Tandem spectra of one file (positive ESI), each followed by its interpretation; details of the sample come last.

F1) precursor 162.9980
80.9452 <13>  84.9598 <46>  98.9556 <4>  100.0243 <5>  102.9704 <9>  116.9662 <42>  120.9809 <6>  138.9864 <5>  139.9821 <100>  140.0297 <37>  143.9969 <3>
Likely inorganic or metal-containing ion. (p = 0.80). Observed at 173 s.

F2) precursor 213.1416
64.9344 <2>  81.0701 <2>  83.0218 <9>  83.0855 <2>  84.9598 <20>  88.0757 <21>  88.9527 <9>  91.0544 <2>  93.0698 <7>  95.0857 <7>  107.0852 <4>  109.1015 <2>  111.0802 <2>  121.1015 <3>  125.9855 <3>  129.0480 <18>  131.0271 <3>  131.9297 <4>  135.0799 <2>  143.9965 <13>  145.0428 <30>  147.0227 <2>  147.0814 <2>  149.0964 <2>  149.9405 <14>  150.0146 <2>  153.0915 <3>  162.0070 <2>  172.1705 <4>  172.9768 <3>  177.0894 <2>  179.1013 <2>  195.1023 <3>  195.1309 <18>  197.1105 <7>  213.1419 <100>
Losses from the precursor: H2O to 195.1309. Low-mass fragments fit 121.1015 C9H13+, 109.1015 C8H13+, 107.0852 C8H11+, 95.0857 C7H11+, 93.0698 C7H9+, 83.0855 C6H11+, 81.0701 C6H9+. Observed at 173 s.

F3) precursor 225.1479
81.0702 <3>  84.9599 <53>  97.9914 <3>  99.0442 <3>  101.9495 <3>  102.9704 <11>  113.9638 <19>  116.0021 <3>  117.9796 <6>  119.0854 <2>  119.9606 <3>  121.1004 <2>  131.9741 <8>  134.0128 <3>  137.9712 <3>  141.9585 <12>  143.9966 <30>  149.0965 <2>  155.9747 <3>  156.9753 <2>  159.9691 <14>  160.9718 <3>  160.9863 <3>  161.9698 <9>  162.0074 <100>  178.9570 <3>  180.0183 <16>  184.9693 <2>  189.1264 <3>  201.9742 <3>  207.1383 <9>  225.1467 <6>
Best ion formula, uncertain: C13H21O3+. A better scan would help confirm this. Much of the strong signal is not assigned to this ion. Observed at 173 s.

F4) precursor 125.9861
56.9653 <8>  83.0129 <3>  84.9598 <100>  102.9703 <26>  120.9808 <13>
Probably not a sample metabolite as such: calcium adduct ion, CaC3H4NO2+. (p = 0.65). Observed at 174 s.

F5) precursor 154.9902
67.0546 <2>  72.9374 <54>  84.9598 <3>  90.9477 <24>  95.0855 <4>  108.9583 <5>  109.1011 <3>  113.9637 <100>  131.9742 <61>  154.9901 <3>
Likely inorganic or metal-containing ion. (p = 0.80). Observed at 174 s.

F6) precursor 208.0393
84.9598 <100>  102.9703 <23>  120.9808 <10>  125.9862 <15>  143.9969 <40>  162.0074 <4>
Probably not a sample metabolite as such: calcium adduct ion, CaC7H10N3O2+. (p = 0.80). Observed at 174 s.

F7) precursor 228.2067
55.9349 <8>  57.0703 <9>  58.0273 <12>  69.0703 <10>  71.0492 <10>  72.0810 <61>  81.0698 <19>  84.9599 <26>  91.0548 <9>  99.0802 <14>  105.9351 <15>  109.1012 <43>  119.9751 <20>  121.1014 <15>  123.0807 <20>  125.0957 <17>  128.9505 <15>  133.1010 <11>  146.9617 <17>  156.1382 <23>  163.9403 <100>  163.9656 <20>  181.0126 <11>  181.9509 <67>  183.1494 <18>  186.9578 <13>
Best ion formula, uncertain: C12H26N3O+. A better scan would help confirm this. Observed at 175 s.

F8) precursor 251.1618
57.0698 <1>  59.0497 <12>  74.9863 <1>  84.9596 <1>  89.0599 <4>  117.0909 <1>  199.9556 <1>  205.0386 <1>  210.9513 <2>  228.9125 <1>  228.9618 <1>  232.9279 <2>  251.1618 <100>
Low-mass fragments fit 89.0599 C4H9O2+, 59.0497 C3H7O+, 57.0698 C4H9+. Observed at 175 s.

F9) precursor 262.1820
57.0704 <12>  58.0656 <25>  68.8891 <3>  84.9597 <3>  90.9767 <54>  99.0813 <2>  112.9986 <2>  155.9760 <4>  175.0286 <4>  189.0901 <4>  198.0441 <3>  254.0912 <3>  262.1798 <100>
Low-mass fragments fit 58.0656 C3H8N+, 57.0704 C4H9+. Observed at 175 s.

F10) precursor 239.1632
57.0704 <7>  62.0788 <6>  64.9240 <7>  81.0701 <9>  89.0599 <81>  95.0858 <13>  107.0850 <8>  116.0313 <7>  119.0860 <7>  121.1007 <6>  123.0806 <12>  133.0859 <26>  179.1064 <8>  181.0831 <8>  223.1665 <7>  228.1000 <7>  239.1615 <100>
Formula candidates: C14H23O3+, score 0.36. Low-mass fragments fit 121.1007 C9H13+, 119.0860 C9H11+, 107.0850 C8H11+, 95.0858 C7H11+, 89.0599 C4H9O2+, 81.0701 C6H9+, 57.0704 C4H9+. Observed at 175 s.

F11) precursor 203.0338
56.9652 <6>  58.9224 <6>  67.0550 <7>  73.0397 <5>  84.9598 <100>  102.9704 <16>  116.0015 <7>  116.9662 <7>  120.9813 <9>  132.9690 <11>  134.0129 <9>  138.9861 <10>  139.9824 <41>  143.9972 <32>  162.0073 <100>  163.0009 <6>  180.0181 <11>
Probably not a sample metabolite as such: calcium adduct ion, CaC5H11N2O4+. (p = 0.66). Observed at 177 s.

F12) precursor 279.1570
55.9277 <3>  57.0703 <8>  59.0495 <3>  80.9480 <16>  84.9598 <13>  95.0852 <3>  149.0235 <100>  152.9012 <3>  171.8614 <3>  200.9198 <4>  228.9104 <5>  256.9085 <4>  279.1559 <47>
Likely Diisobutyl phthalate, CC(C)COC(=O)c1ccccc1C(=O)OCC(C)C or a close isomer (C16H22O4, [M+H]+). Class: Benzene and substituted derivatives. (p = 0.77). Observed at 177 s.
Fragment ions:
  57.0703 = C4H9+
  149.0235 = C8H5O3+
  279.1559 = C16H23O4+ precursor
Chance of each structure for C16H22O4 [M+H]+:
  Dibutyl phthalate, CCCCOC(=O)c1ccccc1C(=O)OCCCC 30%
  Diisobutyl phthalate, CC(C)COC(=O)c1ccccc1C(=O)OCC(C)C 10%
  something else 60%

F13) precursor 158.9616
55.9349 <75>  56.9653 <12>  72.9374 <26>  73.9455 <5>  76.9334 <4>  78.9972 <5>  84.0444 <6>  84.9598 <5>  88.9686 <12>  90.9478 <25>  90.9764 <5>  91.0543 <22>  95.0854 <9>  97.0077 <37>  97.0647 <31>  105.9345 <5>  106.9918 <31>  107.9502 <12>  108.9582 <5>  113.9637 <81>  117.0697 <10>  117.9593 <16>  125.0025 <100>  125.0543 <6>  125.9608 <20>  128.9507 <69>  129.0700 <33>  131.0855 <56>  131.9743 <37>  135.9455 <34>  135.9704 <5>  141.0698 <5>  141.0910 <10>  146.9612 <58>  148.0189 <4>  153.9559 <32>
Probably not a sample metabolite as such: iron adduct ion, FeC3H5NO3+. (p = 0.97). Observed at 177 s.

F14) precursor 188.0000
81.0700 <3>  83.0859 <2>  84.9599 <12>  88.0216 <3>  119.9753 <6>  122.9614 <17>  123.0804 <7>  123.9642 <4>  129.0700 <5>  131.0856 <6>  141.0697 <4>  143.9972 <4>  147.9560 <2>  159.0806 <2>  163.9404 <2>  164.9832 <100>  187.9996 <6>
Likely inorganic or metal-containing ion. (p = 0.80). Observed at 178 s.

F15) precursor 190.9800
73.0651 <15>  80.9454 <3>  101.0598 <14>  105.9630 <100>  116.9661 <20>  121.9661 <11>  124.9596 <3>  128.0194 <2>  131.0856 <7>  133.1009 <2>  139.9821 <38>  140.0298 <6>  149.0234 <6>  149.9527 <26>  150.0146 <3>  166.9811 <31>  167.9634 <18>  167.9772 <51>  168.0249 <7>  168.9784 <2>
Likely inorganic or metal-containing ion. (p = 0.80). Observed at 178 s.

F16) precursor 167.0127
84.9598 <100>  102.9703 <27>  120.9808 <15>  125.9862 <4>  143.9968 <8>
Likely inorganic or metal-containing ion. (p = 0.80). Observed at 179 s.

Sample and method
MS platform: Q Exactive
Study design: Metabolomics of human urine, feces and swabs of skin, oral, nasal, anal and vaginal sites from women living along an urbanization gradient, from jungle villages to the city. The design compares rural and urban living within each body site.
Method: C18 positive ESI, Q Exactive
Run type: blank
Data set: Amerindians UrbanizationGradient
Tags: feces, urine, skin, urban
